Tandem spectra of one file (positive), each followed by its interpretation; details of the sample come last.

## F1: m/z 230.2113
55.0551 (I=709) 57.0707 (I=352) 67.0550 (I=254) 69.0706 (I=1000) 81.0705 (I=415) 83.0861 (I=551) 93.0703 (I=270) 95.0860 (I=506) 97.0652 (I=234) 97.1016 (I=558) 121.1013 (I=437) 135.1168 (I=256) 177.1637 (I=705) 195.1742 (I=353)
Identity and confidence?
C13H28NO2+; most likely C13H27NO2 as [M+H]+. No structure assigned. Likely class: Fatty Acyls. CE 27.5.
Possible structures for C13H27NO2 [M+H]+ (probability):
- NC(=O)CCCCCCCCCCCCO (in silico): 0.07
- 13-amino-tridecanoic acid, NCCCCCCCCCCCCC(=O)O: 0.05
- 12-aminotridecanoic acid, CC(N)CCCCCCCCCCC(=O)O: 0.05
- not listed: 0.83
Peak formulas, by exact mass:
- 55.0551 C4H7+
- 57.0707 C4H9+
- 67.0550 C5H7+
- 69.0706 C5H9+
- 81.0705 C6H9+
- 83.0861 C6H11+
- 93.0703 C7H9+
- 95.0860 C7H11+
- 97.0652 C6H9O+
- 97.1016 C7H13+
- 121.1013 C9H13+
- 135.1168 C10H15+ (loss of C3H13NO2)
- 177.1637 C13H21+ (loss of 2 H2O + NH3)
- 195.1742 C13H23O+ (loss of H2O + NH3)

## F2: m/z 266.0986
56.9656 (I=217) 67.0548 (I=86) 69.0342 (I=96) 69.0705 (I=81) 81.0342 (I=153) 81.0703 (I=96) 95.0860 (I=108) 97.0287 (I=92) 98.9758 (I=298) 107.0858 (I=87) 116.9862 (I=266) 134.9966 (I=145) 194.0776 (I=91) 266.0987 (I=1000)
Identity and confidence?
By mass alone: 107.0858 C8H11+, 97.0287 C5H5O2+, 95.0860 C7H11+, 81.0703 C6H9+. CE 27.5.

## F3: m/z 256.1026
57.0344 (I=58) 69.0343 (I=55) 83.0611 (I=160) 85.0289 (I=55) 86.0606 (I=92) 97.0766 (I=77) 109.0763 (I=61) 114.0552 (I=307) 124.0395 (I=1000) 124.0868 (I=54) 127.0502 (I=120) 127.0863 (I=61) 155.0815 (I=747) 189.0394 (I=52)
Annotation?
By mass alone: 155.0815 C7H11N2O2+, 127.0863 C6H11N2O+, 127.0502 C5H7N2O2+, 124.0868 C6H10N3+, 97.0766 C5H9N2+, 86.0606 C4H8NO+, 85.0289 C4H5O2+. CE 27.5.

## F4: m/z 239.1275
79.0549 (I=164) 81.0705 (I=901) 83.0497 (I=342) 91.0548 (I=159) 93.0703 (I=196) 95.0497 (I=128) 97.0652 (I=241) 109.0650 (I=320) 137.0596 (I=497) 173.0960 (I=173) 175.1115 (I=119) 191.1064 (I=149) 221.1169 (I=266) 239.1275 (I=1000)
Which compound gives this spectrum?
C13H19O4+; most likely C13H18O4 as [M+H]+. No structure assigned. CE 27.5.
Peak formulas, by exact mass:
- 79.0549 C6H7+
- 81.0705 C6H9+
- 83.0497 C5H7O+
- 91.0548 C7H7+
- 93.0703 C7H9+
- 95.0497 C6H7O+
- 97.0652 C6H9O+
- 109.0650 C7H9O+
- 137.0596 C8H9O2+
- 173.0960 C12H13O+ (loss of CH6O3)
- 175.1115 C12H15O+ (loss of CH2O2 + H2O)
- 191.1064 C12H15O2+ (loss of CH4O2)
- 221.1169 C13H17O3+ (loss of H2O)
- 239.1275 precursor

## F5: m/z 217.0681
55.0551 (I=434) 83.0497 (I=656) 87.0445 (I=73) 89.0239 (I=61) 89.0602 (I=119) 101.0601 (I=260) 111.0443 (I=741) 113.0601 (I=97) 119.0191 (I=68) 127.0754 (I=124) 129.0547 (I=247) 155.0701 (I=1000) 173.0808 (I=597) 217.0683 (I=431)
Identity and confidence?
Tentative composition C7H14NaO6+. The call may need more than this one scan. CE 27.5.
Peak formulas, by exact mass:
- 55.0551 C4H7+
- 83.0497 C5H7O+
- 87.0445 C4H7O2+
- 89.0239 C3H5O3+
- 89.0602 C4H9O2+
- 101.0601 C5H9O2+
- 111.0443 C6H7O2+
- 113.0601 C6H9O2+
- 129.0547 C6H9O3+ (loss of CH5NaO3)
- 217.0683 precursor

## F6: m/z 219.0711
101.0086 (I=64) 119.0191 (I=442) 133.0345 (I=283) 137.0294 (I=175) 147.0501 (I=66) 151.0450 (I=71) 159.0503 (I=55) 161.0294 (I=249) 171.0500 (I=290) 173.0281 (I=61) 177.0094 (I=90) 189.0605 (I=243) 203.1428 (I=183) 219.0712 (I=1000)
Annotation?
Precursor loses CH2O to 189.0605, C2H4O2 to 159.0503. CE 27.5.

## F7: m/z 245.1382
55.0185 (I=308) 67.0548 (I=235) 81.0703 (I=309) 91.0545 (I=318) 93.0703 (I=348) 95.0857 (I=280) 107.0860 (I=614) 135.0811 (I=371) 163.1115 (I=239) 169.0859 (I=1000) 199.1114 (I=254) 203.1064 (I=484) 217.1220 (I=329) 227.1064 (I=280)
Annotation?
C12H21O5+; most likely C12H20O5 as [M+H]+. No structure assigned. CE 27.5.
Peak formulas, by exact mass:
- 55.0185 C3H3O+
- 67.0548 C5H7+
- 81.0703 C6H9+
- 91.0545 C7H7+
- 93.0703 C7H9+
- 95.0857 C7H11+
- 107.0860 C8H11+
- 135.0811 C9H11O+
- 163.1115 C11H15O+ (loss of CH6O4)
- 169.0859 C9H13O3+ (loss of C3H8O2)

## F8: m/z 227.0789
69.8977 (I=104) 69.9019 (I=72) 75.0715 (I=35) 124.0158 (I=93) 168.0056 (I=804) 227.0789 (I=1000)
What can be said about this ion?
Formula candidates: C6H16N2O5P+ 0.09. Precursor loses C3H9N to 168.0056. CE 27.5.

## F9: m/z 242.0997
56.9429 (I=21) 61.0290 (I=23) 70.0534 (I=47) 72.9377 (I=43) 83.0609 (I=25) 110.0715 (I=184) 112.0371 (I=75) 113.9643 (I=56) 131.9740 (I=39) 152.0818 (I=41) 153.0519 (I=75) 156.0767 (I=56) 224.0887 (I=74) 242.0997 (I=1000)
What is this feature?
C9H17NNaO5+; most likely C9H17NO5 as [M+Na]+. No structure assigned. CE 27.5.

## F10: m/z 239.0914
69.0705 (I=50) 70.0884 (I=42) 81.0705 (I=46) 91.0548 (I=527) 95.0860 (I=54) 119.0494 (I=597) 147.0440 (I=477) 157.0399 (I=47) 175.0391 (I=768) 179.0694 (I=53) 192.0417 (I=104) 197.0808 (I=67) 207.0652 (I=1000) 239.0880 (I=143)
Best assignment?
Likely Methyl sinapate, COC(=O)C=Cc1cc(OC)c(O)c(OC)c1 (C12H14O5, [M+H]+). Likely class: Cinnamic acids and derivatives. CE 27.5.
Possible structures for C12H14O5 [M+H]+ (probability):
- Methyl sinapate, COC(=O)C=Cc1cc(OC)c(O)c(OC)c1: 0.73
- methyl 5-hydroxy-4-methoxy-2-(1-methoxyethenyl)benzoate, C=C(OC)c1cc(OC)c(O)cc1C(=O)OC: 0.07
- not listed: 0.20
Peak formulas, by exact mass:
- 69.0705 C5H9+
- 81.0705 C6H9+
- 91.0548 C7H7+ benzyl/tropylium
- 95.0860 C7H11+
- 119.0494 C8H7O+
- 147.0440 C9H7O2+ coumaroyl acylium
- 175.0391 C10H7O3+ (loss of C2H8O2)
- 179.0694 C10H11O3+ (piece *C=Cc1cc(OC)c(O)c(OC)c1)
- 192.0417 C10H8O4+•
- 197.0808 C10H13O4+ (loss of C2H2O)
- 207.0652 C11H11O4+ (loss of CH4O)

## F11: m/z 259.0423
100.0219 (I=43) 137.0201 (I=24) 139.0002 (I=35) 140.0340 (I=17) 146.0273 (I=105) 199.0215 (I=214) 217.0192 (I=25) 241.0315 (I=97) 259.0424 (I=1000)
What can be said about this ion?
C8H12NaO8+; most likely C8H12O8 as [M+Na]+. No structure assigned. CE 27.5.
Possible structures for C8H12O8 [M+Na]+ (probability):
- acetyl (2S,3R,4S,5R)-2,3,4,5-tetrahydroxy-6-oxohexanoate, CC(=O)OC(=O)C(O)C(O)C(O)C(O)C=O: 0.11
- CC(=O)OC(C(=O)O)C(O)C(O)C(O)C=O (in silico): 0.09
- 3-acetyloxy-2,4,5-trihydroxy-6-oxohexanoic acid, CC(=O)OC(C(O)C(=O)O)C(O)C(O)C=O: 0.09
- not listed: 0.71
Peak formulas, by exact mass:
- 137.0201 C5H6NaO3+
- 139.0002 C4H4NaO4+
- 199.0215 C6H8NaO6+ (loss of C2H4O2)
- 241.0315 C8H10NaO7+ (loss of H2O)
- 259.0424 precursor

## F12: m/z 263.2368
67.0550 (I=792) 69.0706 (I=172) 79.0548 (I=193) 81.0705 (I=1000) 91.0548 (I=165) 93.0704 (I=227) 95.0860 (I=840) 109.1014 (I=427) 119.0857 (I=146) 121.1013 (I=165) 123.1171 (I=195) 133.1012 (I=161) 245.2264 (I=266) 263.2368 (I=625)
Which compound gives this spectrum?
Composition C18H31O+; not identified further. Likely class: Fatty Acyls. CE 27.5.
Peak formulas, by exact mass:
- 67.0550 C5H7+
- 69.0706 C5H9+
- 79.0548 C6H7+
- 81.0705 C6H9+
- 91.0548 C7H7+
- 93.0704 C7H9+
- 95.0860 C7H11+
- 109.1014 C8H13+
- 119.0857 C9H11+
- 121.1013 C9H13+
- 123.1171 C9H15+
- 133.1012 C10H13+
- 245.2264 C18H29+ (loss of H2O)
- 263.2368 precursor

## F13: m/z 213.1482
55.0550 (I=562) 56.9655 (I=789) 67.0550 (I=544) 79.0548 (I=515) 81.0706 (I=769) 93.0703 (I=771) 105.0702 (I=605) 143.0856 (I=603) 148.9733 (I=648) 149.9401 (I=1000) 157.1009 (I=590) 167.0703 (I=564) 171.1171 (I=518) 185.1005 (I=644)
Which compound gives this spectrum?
Composition C12H21O3+; not identified further. CE 27.5.
Peak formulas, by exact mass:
- 55.0550 C4H7+
- 67.0550 C5H7+
- 79.0548 C6H7+
- 81.0706 C6H9+
- 93.0703 C7H9+
- 105.0702 C8H9+
- 143.0856 C11H11+ (loss of CH10O3)

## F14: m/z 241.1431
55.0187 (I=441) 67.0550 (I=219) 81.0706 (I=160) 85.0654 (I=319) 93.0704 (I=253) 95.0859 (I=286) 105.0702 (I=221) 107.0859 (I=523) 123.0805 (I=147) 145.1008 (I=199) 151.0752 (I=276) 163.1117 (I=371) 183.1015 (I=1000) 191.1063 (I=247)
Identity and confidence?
C13H21O4+; most likely C13H20O4 as [M+H]+. No structure assigned. CE 27.5.
Peak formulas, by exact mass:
- 55.0187 C3H3O+
- 67.0550 C5H7+
- 81.0706 C6H9+
- 85.0654 C5H9O+
- 93.0704 C7H9+
- 95.0859 C7H11+
- 105.0702 C8H9+
- 107.0859 C8H11+
- 123.0805 C8H11O+
- 145.1008 C11H13+ (loss of C2H8O4)
- 151.0752 C9H11O2+ (loss of C4H10O2)
- 163.1117 C11H15O+ (loss of C2H6O3)
- 183.1015 C10H15O3+ (loss of C3H6O)
- 191.1063 C12H15O2+ (loss of CH6O2)

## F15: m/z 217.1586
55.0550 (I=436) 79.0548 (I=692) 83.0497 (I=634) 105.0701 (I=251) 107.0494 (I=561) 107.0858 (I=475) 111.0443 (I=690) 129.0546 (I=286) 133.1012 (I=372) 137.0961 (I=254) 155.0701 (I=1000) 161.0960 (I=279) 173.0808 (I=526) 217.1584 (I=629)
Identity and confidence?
Composition C15H21O+; not identified further. CE 27.5.
Peak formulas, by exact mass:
- 55.0550 C4H7+
- 79.0548 C6H7+
- 83.0497 C5H7O+
- 105.0701 C8H9+
- 107.0494 C7H7O+
- 107.0858 C8H11+
- 133.1012 C10H13+ (loss of C5H8O)
- 137.0961 C9H13O+ (loss of C6H8)
- 161.0960 C11H13O+ (loss of C4H8)
- 217.1584 precursor

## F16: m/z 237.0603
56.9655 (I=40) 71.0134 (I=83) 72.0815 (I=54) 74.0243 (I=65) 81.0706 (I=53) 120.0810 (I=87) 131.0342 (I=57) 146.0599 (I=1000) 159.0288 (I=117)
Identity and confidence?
By mass alone: 159.0288 C6H7O5+, 131.0342 C5H7O4+. CE 27.5.

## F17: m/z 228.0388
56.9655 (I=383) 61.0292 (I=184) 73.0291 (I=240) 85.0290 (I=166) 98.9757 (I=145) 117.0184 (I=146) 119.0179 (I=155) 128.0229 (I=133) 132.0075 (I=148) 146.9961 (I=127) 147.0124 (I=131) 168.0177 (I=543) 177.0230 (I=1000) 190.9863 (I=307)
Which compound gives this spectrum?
Precursor loses C2H4O2 to 168.0177. By mass alone: 117.0184 C4H5O4+, 85.0290 C4H5O2+. CE 27.5.

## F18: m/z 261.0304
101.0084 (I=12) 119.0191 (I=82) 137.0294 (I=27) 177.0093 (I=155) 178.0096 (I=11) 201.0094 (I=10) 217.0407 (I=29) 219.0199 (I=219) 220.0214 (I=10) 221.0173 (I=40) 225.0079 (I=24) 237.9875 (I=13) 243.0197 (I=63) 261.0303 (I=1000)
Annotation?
Precursor loses H2O to 243.0197, C2H2O to 219.0199, CO2 to 217.0407. CE 27.5.

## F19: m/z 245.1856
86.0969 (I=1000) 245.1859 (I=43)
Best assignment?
[M+H]+ of C12H24N2O3; a weak lead is Leucylleucine, CC(C)CC(N)C(=O)NC(CC(C)C)C(=O)O or something close to it. CE 27.5.
Possible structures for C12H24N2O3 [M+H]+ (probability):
- Leucylleucine, CC(C)CC(N)C(=O)NC(CC(C)C)C(=O)O: 0.53
- H-Leu-Ile-OH, CCC(C)C(NC(=O)C(N)CC(C)C)C(=O)O: 0.07
- H-Ile-Leu-OH, CCC(C)C(N)C(=O)NC(CC(C)C)C(=O)O: 0.04
- not listed: 0.36
Peak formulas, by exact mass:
- 86.0969 C5H12N+
- 245.1859 precursor

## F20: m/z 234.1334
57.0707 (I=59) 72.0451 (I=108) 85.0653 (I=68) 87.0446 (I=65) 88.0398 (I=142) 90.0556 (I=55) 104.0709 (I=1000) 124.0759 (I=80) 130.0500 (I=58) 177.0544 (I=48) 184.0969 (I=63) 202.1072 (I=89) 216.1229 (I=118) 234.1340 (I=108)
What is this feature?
Tentatively Methyl pantothenate, COC(=O)CCNC(=O)C(O)C(C)(C)CO (C10H19NO5, [M+H]+). Likely class: Carboxylic acids and derivatives. CE 27.5.
Possible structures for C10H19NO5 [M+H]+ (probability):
- Methyl pantothenate, COC(=O)CCNC(=O)C(O)C(C)(C)CO: 0.64
- not listed: 0.36
Peak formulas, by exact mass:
- 57.0707 C4H9+
- 72.0451 C3H6NO+
- 85.0653 C5H9O+
- 87.0446 C4H7O2+
- 88.0398 C3H6NO2+
- 90.0556 C3H8NO2+
- 104.0709 C4H10NO2+
- 124.0759 C7H10NO+
- 130.0500 C5H8NO3+
- 184.0969 C9H14NO3+ (loss of CH6O2)
- 202.1072 C9H16NO4+ (loss of CH4O)
- 216.1229 C10H18NO4+ (loss of H2O)
- 234.1340 precursor

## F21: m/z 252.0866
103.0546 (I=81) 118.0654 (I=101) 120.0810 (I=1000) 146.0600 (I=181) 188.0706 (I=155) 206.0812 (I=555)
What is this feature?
Likely n-carboxyacetyl-d-phenylalanine, O=C(O)CC(=O)NC(Cc1ccccc1)C(=O)O (C12H13NO5, [M+H]+). Likely class: Carboxylic acids and derivatives. CE 27.5.
Possible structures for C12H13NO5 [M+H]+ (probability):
- n-carboxyacetyl-d-phenylalanine, O=C(O)CC(=O)NC(Cc1ccccc1)C(=O)O: 0.75
- not listed: 0.25
Peak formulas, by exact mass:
- 103.0546 C8H7+
- 118.0654 C8H8N+
- 120.0810 C8H10N+ phenylalanine immonium
- 146.0600 C9H8NO+
- 188.0706 C11H10NO2+ (loss of CH2O2 + H2O)
- 206.0812 C11H12NO3+ (loss of CH2O2)

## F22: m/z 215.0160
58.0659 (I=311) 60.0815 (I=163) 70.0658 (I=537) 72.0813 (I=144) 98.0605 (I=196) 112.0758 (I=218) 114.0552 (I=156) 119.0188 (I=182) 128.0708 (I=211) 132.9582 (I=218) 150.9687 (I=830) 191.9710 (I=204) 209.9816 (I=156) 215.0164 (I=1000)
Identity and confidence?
No annotation. CE 27.5.

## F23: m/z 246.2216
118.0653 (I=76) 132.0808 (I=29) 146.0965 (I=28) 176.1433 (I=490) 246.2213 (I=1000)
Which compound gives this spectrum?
C17H28N+; most likely C17H27N as [M+H]+. No structure assigned. CE 27.5.
Peak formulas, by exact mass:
- 118.0653 C8H8N+
- 132.0808 C9H10N+
- 146.0965 C10H12N+
- 176.1433 C12H18N+ (loss of C5H10)
- 246.2213 precursor

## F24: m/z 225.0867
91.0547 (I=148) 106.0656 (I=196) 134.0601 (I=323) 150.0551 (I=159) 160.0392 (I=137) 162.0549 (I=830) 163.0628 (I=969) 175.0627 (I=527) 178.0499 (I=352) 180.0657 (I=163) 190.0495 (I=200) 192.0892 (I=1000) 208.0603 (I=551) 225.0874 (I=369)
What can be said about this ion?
C10H13N2O4+; most likely C10H12N2O4 as [M+H]+. No structure assigned. CE 27.5.
Peak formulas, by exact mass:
- 91.0547 C7H7+
- 106.0656 C7H8N+
- 134.0601 C8H8NO+ (loss of C2H5NO3)
- 150.0551 C8H8NO2+ (loss of C2H5NO2)
- 160.0392 C9H6NO2+ (loss of CH7NO2)
- 162.0549 C9H8NO2+ (loss of CH5NO2)
- 163.0628 C9H9NO2+•
- 178.0499 C9H8NO3+ (loss of CH5NO)
- 180.0657 C9H10NO3+ (loss of CH3NO)
- 190.0495 C10H8NO3+ (loss of H2O + NH3)
- 208.0603 C10H10NO4+ (loss of NH3)
- 225.0874 precursor

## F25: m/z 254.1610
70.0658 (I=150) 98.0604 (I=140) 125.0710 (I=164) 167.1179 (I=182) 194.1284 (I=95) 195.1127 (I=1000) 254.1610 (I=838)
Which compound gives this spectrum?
[M+H]+ of C11H19N5O2; a weak lead is Verpacamide A, NC(N)=NCCCC1NC(=O)C2CCCN2C1=O or something close to it. Likely class: Carboxylic acids and derivatives. CE 27.5.
Possible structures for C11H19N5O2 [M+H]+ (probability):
- Verpacamide A, NC(N)=NCCCC1NC(=O)C2CCCN2C1=O: 0.60
- not listed: 0.40
Peak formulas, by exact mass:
- 70.0658 C4H8N+
- 98.0604 C5H8NO+
- 125.0710 C6H9N2O+
- 167.1179 C9H15N2O+ (loss of C2H5N3O)
- 194.1284 C10H16N3O+ (loss of CH4N2O)
- 195.1127 C10H15N2O2+ (loss of CH5N3)
- 254.1610 precursor

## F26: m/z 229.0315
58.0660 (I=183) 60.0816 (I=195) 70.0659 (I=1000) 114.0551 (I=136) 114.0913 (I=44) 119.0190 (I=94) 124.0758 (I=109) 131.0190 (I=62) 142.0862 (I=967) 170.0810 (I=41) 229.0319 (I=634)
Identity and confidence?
Unknown. CE 27.5.

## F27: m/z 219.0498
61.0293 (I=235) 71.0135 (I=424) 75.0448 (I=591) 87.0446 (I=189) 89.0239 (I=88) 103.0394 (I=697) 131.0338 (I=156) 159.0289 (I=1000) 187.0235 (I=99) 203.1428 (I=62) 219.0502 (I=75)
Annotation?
C8H11O7+; most likely C8H10O7 as [M+H]+. No structure assigned. CE 27.5.
Peak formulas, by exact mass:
- 61.0293 C2H5O2+
- 71.0135 C3H3O2+
- 75.0448 C3H7O2+
- 87.0446 C4H7O2+
- 89.0239 C3H5O3+
- 103.0394 C4H7O3+
- 131.0338 C5H7O4+ (loss of C3H4O3)
- 159.0289 C6H7O5+ (loss of C2H4O2)
- 187.0235 C7H7O6+ (loss of CH4O)
- 219.0502 precursor

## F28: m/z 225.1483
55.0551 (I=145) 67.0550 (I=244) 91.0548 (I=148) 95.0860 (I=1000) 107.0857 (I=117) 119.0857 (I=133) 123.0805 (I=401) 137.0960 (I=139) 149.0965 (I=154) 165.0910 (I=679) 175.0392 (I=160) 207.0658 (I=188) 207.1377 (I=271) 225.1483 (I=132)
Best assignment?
Tentative composition C13H21O3+. The call may need more than this one scan. CE 27.5.
Peak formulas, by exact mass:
- 55.0551 C4H7+
- 67.0550 C5H7+
- 91.0548 C7H7+
- 95.0860 C7H11+
- 107.0857 C8H11+
- 119.0857 C9H11+
- 123.0805 C8H11O+
- 137.0960 C9H13O+ (loss of C4H8O2)
- 149.0965 C10H13O+ (loss of C3H8O2)
- 165.0910 C10H13O2+ (loss of C3H8O)
- 207.1377 C13H19O2+ (loss of H2O)
- 225.1483 precursor

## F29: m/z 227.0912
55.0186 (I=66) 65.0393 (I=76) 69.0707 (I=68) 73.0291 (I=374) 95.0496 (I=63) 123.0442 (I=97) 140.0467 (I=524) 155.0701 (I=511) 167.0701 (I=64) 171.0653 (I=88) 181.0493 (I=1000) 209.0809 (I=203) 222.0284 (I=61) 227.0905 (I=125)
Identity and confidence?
Tentatively COc1cc(C(=O)CCO)cc(OC)c1O (C11H14O5, [M+H]+). Likely class: Organooxygen compounds. CE 27.5.
Possible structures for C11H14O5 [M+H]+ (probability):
- COc1cc(C(=O)CCO)cc(OC)c1O: 0.67
- not listed: 0.33
Peak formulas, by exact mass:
- 55.0186 C3H3O+
- 65.0393 C5H5+
- 69.0707 C5H9+
- 73.0291 C3H5O2+
- 95.0496 C6H7O+
- 123.0442 C7H7O2+
- 140.0467 C7H8O3+•
- 155.0701 C8H11O3+ (loss of C3H4O2)
- 167.0701 C9H11O3+ (loss of C2H4O2)
- 171.0653 C8H11O4+ (loss of C3H4O)
- 181.0493 C9H9O4+ (loss of C2H6O)
- 209.0809 C11H13O4+ (loss of H2O)
- 227.0905 precursor
